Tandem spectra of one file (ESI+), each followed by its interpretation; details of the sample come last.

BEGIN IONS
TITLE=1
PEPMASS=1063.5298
253.1955 999 C19H25+
415.3208 894 C27H43O3+
271.2059 704 C19H27O+
163.0607 544 C6H11O5+
145.0500 506 C6H9O4+
1063.5303 456 C51H83O23+ precursor
397.3101 417 C27H41O2+
577.3727 363
416.3238 249
325.1131 222 C12H21O10+
254.1992 196
127.0395 148 C6H7O3+
413.3058 142 C27H41O3+
272.2097 141
578.3749 114
398.3146 112
433.2585 107 C25H37O6+
167.1069 103 C10H15O2+
END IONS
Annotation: Tentatively CC(CCC1(O)OC2CC3C4CC=C5CC(OC6OC(CO)C(OC7OC(CO)C(O)C(O)C7OC7OC(CO)C(O)C(O)C7O)C(O)C6O)CCC5(C)C4CCC3(C)C2C1C)COC1OC(CO)C(O)C(O)C1O or a related isomer (C51H84O24, [M+H-H2O]+). Class: Steroids and steroid derivatives. Elutes at 4.5 min.

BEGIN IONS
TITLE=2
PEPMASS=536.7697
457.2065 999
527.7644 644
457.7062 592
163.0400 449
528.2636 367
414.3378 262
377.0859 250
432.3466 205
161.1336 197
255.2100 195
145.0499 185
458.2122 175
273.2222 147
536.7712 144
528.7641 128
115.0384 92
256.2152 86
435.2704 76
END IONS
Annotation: Small ions: 161.1336 C12H17+. Elutes at 4.1 min.

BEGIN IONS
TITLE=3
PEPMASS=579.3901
273.2216 999 C19H29O+
255.2112 360 C19H27+
161.1329 249 C12H17+
274.2256 206
417.3365 164 C27H45O3+
560.3959 71
256.2154 65
115.0756 47 C6H11O2+
418.3408 46
147.1172 45 C11H15+
435.2743 44 C25H39O6+
159.1170 30
114.0915 30
END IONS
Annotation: Likely Timosaponin a1, CC1CCC2(OC1)OC1CC3C4CCC5CC(OC6OC(CO)C(O)C(O)C6O)CCC5(C)C4CCC3(C)C1C2C or a close isomer (C33H54O8, [M+H]+). Elutes at 4.5 min.
Structure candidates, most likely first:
0.10 Timosaponin a1, CC1CCC2(OC1)OC1CC3C4CCC5CC(OC6OC(CO)C(O)C(O)C6O)CCC5(C)C4CCC3(C)C1C2C as [M+H]+
0.07 Asparagoside B, CC(CCC1(O)OC2CC3C4CCC5CC(O)CCC5(C)C4CCC3(C)C2C1C)COC1OC(CO)C(O)C(O)C1O as [M+H-H2O]+
0.83 other

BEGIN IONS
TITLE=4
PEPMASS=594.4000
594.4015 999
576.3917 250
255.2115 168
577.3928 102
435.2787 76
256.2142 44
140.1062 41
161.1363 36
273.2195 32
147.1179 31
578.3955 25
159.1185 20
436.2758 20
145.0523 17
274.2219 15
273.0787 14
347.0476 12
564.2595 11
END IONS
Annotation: Mass differences fit H2O to 576.3917. Small ions: 147.1179 C11H15+. Elutes at 4.8 min.

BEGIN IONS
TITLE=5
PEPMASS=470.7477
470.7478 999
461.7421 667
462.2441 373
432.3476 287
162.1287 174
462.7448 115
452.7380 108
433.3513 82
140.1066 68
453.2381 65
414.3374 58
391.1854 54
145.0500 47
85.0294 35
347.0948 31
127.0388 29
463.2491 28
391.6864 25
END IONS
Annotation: Mass differences fit H2O to 452.7380. Small ions: 162.1287 C11H16N+, 85.0294 C4H5O2+. Elutes at 4.2 min.

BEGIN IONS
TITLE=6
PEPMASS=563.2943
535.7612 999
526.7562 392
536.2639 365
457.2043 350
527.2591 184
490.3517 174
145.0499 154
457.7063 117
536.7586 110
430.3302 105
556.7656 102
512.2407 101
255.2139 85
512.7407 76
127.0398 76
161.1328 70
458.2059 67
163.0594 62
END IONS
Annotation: Small ions: 161.1328 C12H17+, 127.0398 C6H7O3+. Elutes at 4.2 min.

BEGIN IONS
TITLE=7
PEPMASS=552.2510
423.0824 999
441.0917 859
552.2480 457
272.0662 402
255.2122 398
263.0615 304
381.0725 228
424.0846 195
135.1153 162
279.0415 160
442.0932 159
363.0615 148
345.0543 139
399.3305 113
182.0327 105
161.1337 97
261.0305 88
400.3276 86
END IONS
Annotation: Small ions: 161.1337 C12H17+. Elutes at 5.1 min.

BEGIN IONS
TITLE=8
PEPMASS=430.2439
216.1234 999 C10H18NO4+
414.3355 736
159.0648 383 C7H11O4+ from *CCOC(=O)CCC(=O)OC
273.2221 352 C19H29O+
123.1191 226
217.1277 212
415.3402 187
255.2119 178 C19H27+
161.1342 157
430.2496 135 C21H36NO8+ precursor
176.0932 120 C7H14NO4+
299.0911 102
242.1412 80
179.0365 67
385.3051 62
187.1466 61
107.0867 52 C8H11+
164.0798 51
END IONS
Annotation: Likely COC(=O)CCC(=O)OCCN1C(C)(C)CC(OC(=O)CCC(=O)OC)CC1(C)C (C21H35NO8, [M+H]+). A better scan would help confirm this. Elutes at 3.9 min.
Structure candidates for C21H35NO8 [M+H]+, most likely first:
0.73 COC(=O)CCC(=O)OCCN1C(C)(C)CC(OC(=O)CCC(=O)OC)CC1(C)C
0.27 other

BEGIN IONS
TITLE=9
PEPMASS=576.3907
576.3893 999 C33H54NO7+ precursor
253.1976 93
558.3809 67 C33H52NO6+ (loss of H2O)
271.2077 31 C19H27O+
254.1994 27
559.3880 22 C33H53NO6+•
157.1011 18 C12H13+
213.1645 16 C16H21+
255.2123 16 C19H27+
379.2990 16 C27H39O+
360.1693 15
131.0861 15 C10H11+
415.3117 15 C26H41NO3+•
216.1182 15
91.0401 13 C3H7O3+
574.2893 13
159.1145 13
145.1032 12
END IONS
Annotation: Ion formula probably C33H54NO7+. Elutes at 4.5 min.
Structure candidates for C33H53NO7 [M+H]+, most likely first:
0.50 3beta-{O-glucopyranosyloxy}-22alphaN-spirosol-5-ene, CC1CCC2(NC1)OC1CC3C4CC=C5CC(OC6OC(CO)C(O)C(O)C6O)CCC5(C)C4CCC3(C)C1C2C
0.50 other

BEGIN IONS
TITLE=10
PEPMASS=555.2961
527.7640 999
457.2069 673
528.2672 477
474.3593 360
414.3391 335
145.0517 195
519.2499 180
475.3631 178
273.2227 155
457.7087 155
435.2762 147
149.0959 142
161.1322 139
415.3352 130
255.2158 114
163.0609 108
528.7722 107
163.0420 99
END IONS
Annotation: Small ions: 161.1322 C12H17+. Elutes at 4.3 min.

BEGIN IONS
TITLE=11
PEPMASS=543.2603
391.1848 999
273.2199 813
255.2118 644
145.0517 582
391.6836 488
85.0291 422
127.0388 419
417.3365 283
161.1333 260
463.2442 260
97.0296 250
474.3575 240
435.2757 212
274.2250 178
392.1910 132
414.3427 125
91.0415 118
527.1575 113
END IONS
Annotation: Small ions: 161.1333 C12H17+, 97.0296 C5H5O2+, 85.0291 C4H5O2+. Elutes at 4.5 min.

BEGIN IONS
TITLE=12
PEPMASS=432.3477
432.3465 999 C27H46NO3+ precursor
414.3368 685 C27H44NO2+ (loss of H2O)
273.2224 525 C19H29O+
161.1349 207
415.3408 195
255.2121 171 C19H27+
140.1086 160
274.2216 64
397.3334 62
256.2115 58
147.1142 57
273.1755 54
414.2845 40
121.1033 40
173.1208 38
162.1342 37
159.1178 36 C12H15+
175.1481 31 C13H19+
END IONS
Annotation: Ion formula probably C27H46NO3+. The call may need more than this one scan. Elutes at 4.8 min.

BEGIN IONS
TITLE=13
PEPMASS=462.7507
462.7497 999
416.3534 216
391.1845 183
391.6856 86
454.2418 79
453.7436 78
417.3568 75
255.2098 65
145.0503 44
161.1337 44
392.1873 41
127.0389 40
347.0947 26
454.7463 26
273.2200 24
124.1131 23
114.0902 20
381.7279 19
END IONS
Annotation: Small ions: 161.1337 C12H17+, 124.1131 C8H14N+. Elutes at 4.6 min.

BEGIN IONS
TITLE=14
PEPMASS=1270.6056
1270.6061 999 C58H96NO29+ precursor
1210.5854 189 C56H92NO27+ (loss of C2H4O2)
1211.5868 110
1212.5930 41
1090.5427 40 C52H84NO23+
1030.5219 32 C50H80NO21+
1091.5452 22
1048.5312 20 C50H82NO22+
1031.5256 16 C47H83O24+
652.4060 14
1108.5516 12 C52H86NO24+
1213.5957 12
472.3437 12 C29H46NO4+
1049.5361 10 C47H85O25+
814.4579 10 C41H68NO15+
163.0607 9 C6H11O5+
634.3965 8
1109.5565 8
END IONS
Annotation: Likely formula C58H95NO29 ([M+H]+, ion C58H96NO29+). Class: Steroids and steroid derivatives. Elutes at 4.0 min.
Structure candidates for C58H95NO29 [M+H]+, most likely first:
0.47 Esculeoside A, CC(=O)OC1CC(COC2OC(CO)C(O)C(O)C2O)CNC12OC1CC3C4CCC5CC(OC6OC(CO)C(OC7OC(CO)C(O)C(OC8OCC(O)C(O)C8O)C7OC7OC(CO)C(O)C(O)C7O)C(O)C6O)CCC5(C)C4CCC3(C)C1C2C
0.09 CC(=O)OC1C(OC2OC(CO)C(O)C(O)C2O)C(C)CNC12OC1CC3C4CCC5CC(OC6OC(CO)C(OC7OC(CO)C(O)C(OC8OCC(O)C(O)C8O)C7OC7OC(CO)C(O)C(O)C7O)C(O)C6O)CCC5(C)C4CCC3(C)C1C2C
0.09 CC(=O)OC1CC(COC2OC(CO)C(O)C(O)C2O)CNC12OC1CC3C4CCC5CC(OC6OC(CO)C(OC7OC(CO)C(OC8OCC(O)C(O)C8O)C(O)C7OC7OC(CO)C(O)C(O)C7O)C(O)C6O)CCC5(C)C4CCC3(C)C1C2C
0.06 CC(=O)OC1CC(COC2OC(CO)C(O)C(O)C2O)CNC12OC1CC3C4CCC5CC(OC6OC(CO)C(OC7OC(CO)C(O)C(O)C7OC7OC(CO)C(O)C(OC8OCC(O)C(O)C8O)C7O)C(O)C6O)CCC5(C)C4CCC3(C)C1C2C
0.29 other

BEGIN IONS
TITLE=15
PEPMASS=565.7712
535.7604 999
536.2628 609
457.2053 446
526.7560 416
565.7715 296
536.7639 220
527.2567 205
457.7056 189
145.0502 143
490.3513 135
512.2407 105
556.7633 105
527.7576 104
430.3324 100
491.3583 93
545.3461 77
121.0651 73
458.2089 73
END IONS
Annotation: Mass differences fit CH2O to 535.7604. Elutes at 4.2 min.

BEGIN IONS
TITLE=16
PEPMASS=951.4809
429.3005 999 C27H41O4+
411.2903 447 C27H39O3+
430.3038 330
139.1113 213 C9H15O+
447.3084 205 C34H39+
393.2805 129 C27H37O2+
412.2918 128
273.1866 74 C18H25O2+
591.3556 62 C33H51O9+
448.3147 48
333.0649 45
394.2871 44
431.3043 40
291.1931 39
592.3580 35
END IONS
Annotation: Likely formula C45H74O21 ([M+H]+, ion C45H75O21+). Class: Steroids and steroid derivatives. Elutes at 4.3 min.

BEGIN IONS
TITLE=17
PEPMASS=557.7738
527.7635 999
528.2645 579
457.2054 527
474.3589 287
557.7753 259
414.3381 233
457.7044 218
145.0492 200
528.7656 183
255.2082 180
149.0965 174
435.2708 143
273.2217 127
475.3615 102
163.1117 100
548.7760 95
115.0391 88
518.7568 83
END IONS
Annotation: Mass differences fit CH2O to 527.7635. Small ions: 115.0391 C5H7O3+. Elutes at 4.3 min.

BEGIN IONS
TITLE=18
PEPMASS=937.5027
415.3220 999 C27H43O3+
273.1855 585 C18H25O2+
397.3109 559 C27H41O2+
433.3307 443 C27H45O4+
291.1949 389 C18H27O3+
416.3252 309
398.3125 188
434.3346 128
274.1894 114
213.1639 112 C16H21+
379.2963 101
451.3426 99 C27H47O5+
292.1989 89
355.3006 80 C25H39O+
145.0488 71
163.0626 65
113.0965 56 C7H13O+
255.1733 47
END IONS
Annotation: Tentatively Macrostemonoside J, CC(CCC1(O)OC2CC3C4CCC5CC(OC6OC(CO)C(O)C(O)C6OC6OC(CO)C(O)C(O)C6O)C(O)CC5(C)C4CCC3(C)C2C1C)COC1OC(CO)C(O)C(O)C1O or a related isomer (C45H76O20, [M+H]+). Class: Steroids and steroid derivatives. Elutes at 4.3 min.

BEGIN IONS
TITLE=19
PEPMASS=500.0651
287.9969 999
334.0035 772 C14H8NO7S+
454.0604 184 C22H16NO8S+ (loss of CH2O2)
335.0070 177
362.0002 132
288.9999 103
144.0119 100 C5H6NO2S+
290.0006 81
306.0101 80
126.0022 72 C5H4NOS+
408.0471 71
281.0431 70
153.0191 68 C7H5O4+
352.0128 67 C14H10NO8S+
436.0496 51 C22H14NO7S+ (loss of CH2O2 + H2O)
380.0638 48 C16H14NO10+
END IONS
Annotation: Ion formula probably C23H18NO10S+. Elutes at 4.9 min.

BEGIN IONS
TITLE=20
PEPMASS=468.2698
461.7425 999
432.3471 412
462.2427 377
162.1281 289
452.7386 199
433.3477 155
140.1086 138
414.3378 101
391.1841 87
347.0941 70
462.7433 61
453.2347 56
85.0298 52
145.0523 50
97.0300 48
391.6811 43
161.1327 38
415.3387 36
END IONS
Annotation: Small ions: 162.1281 C11H16N+, 85.0298 C4H5O2+. Elutes at 4.2 min.

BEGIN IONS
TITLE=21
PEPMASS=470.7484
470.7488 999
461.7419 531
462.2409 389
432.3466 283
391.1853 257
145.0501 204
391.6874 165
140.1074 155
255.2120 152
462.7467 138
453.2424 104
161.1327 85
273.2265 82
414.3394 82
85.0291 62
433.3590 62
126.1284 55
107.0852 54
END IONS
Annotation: Small ions: 161.1327 C12H17+, 126.1284 C8H16N+, 107.0852 C8H11+, 85.0291 C4H5O2+. Elutes at 4.8 min.

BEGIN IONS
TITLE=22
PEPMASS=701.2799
701.2781 999 C35H42N4NaO10+ precursor
669.2544 962 C34H38N4NaO9+ (loss of CH4O)
670.2574 321
486.2009 229
472.1851 149
512.1765 144 C24H29N2NaO9+•
513.1874 116
544.2031 113
345.1399 105
625.2599 92
671.2462 84
179.0585 69 C10H8N2Na+
644.0057 60
514.1611 57
626.2811 51
514.2122 50
END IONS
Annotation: Tentatively Hv-NCC-1, COC(=O)C1C(=O)c2c([nH]c(Cc3[nH]c(C=O)c(C)c3CCO)c2C)C1c1[nH]c(CC2NC(=O)C(C(O)CO)=C2C)c(C)c1CCC(=O)O (C35H42N4O10, [M+Na]+). Class: Tetrapyrroles and derivatives. Elutes at 4.4 min.
Structure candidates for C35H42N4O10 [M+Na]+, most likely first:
0.70 Hv-NCC-1, COC(=O)C1C(=O)c2c([nH]c(Cc3[nH]c(C=O)c(C)c3CCO)c2C)C1c1[nH]c(CC2NC(=O)C(C(O)CO)=C2C)c(C)c1CCC(=O)O
0.30 other

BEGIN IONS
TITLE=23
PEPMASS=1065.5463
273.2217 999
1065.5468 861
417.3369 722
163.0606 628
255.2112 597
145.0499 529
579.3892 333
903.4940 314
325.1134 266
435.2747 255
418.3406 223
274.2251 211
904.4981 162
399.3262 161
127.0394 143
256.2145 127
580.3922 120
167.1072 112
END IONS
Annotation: Ion formula probably C51H83O23+. Class: Steroids and steroid derivatives. What was isolated is the M+2 isotope of that ion. Elutes at 4.5 min.

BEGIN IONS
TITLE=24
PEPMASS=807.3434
613.2660 999
645.2901 441
614.2704 422
490.1977 407 C27H28N3O6+
522.2222 321
491.2032 291
492.2094 236 C21H34NO12+
337.1217 193
460.1890 176
166.0873 175 C9H12NO2+
450.2057 157
325.1195 152 C18H17N2O4+
646.2927 139
523.2305 137 C25H35N2O10+
449.1903 123
615.2678 116
204.0676 112 C14H8N2+•
451.2051 102
END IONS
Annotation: Tentatively C=CC1=C(C)C(Cc2[nH]c(C3c4[nH]c(Cc5[nH]c(C=O)c(C)c5CCOC5OC(CO)C(O)C(O)C5O)c(C)c4C(=O)C3C(=O)OC)c(CCC(=O)O)c2C)NC1=O or a related isomer (C41H50N4O13, [M+H]+). Class: Tetrapyrroles and derivatives. Elutes at 4.8 min.
Structure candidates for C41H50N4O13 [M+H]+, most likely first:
0.50 C=CC1=C(C)C(Cc2[nH]c(C3c4[nH]c(Cc5[nH]c(C=O)c(C)c5CCOC5OC(CO)C(O)C(O)C5O)c(C)c4C(=O)C3C(=O)OC)c(CCC(=O)O)c2C)NC1=O
0.50 other

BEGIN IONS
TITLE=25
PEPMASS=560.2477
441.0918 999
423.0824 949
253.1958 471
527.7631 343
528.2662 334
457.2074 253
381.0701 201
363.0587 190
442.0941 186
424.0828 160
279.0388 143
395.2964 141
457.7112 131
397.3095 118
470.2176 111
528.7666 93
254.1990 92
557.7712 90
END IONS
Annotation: Unassigned. Elutes at 4.5 min.

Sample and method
Source given for the study: food metagenome
Acquired on: maXis
Preparation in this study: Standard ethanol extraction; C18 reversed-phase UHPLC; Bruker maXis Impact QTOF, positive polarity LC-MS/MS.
Extract: ethanol
Method: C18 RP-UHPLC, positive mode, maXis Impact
Project: GFOP - Food - Plate20 fruit/veg
